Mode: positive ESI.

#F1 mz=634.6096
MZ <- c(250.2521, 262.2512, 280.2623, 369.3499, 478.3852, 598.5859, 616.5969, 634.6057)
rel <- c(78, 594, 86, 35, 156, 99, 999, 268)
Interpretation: The ion is C41H80NO3+. This scan alone may not settle the call. Retention 8.4 min.

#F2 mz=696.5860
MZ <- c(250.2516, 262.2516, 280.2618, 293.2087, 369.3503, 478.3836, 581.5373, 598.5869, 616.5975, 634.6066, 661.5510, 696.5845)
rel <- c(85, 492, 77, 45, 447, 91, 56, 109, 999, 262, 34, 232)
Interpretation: Ion formula probably C45H78NO4+. This scan alone may not settle the call. Retention 8.4 min.

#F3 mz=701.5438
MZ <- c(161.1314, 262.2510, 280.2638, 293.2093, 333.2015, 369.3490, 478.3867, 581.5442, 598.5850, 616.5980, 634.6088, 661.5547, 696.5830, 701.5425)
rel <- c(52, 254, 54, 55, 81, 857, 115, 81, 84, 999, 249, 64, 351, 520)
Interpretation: The ion is C45H74NaO4+. This ion alone may not settle the call. Some main peaks are unassigned, so the spectrum may be mixed. Retention 8.4 min.

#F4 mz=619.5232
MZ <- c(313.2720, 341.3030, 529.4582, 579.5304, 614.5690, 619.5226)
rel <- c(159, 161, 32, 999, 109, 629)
ann <- c("C19H37O3+", "C21H41O3+", NA, NA, NA, "C37H72NaO5+ precursor")
Interpretation: Ion formula probably C37H72NaO5+. Retention 8.4 min.

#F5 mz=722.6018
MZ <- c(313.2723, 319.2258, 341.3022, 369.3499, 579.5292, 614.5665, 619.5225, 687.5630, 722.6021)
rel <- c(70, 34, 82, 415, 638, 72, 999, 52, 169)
ann <- c("C19H37O3+", NA, "C21H41O3+", "C27H45+", NA, "C44H72N+", "C46H67+", NA, "C47H80NO4+ precursor")
Interpretation: Likely formula C47H76O4 ([M+NH4]+, ion C47H80NO4+). This scan alone may not settle the call. (p = 0.71). Retention 8.5 min.

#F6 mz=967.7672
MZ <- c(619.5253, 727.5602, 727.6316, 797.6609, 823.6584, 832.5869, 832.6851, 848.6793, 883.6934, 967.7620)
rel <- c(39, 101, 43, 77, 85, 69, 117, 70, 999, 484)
ann <- c(NA, NA, "C49H84NaO2+", NA, "C54H88NaO4+", NA, NA, NA, NA, "C62H104NaO6+ precursor")
Interpretation: Ion formula probably C62H104NaO6+. (p = 0.74). Retention 8.5 min.

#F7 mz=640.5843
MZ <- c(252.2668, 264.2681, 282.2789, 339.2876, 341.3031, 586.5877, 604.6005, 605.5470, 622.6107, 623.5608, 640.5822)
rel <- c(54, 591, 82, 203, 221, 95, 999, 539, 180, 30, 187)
ann <- c("C17H34N+", "C18H34N+", "C18H36NO+", "C21H39O3+", "C21H41O3+", NA, NA, "C39H73O4+", NA, NA, "C39H78NO5+ precursor")
Interpretation: The ion is C39H78NO5+. (p = 1.00). Retention 8.5 min.

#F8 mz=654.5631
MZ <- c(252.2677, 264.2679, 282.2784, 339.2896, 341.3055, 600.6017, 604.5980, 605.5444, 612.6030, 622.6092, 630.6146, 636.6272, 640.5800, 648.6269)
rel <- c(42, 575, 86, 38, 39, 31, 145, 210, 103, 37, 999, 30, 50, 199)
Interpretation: Ion formula probably C39H76NO6+. This scan alone may not settle the call. Some main peaks are unassigned, so the spectrum may be mixed. Retention 8.5 min.

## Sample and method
Organism: Homo sapiens
Run details: material: plasma
Dataset: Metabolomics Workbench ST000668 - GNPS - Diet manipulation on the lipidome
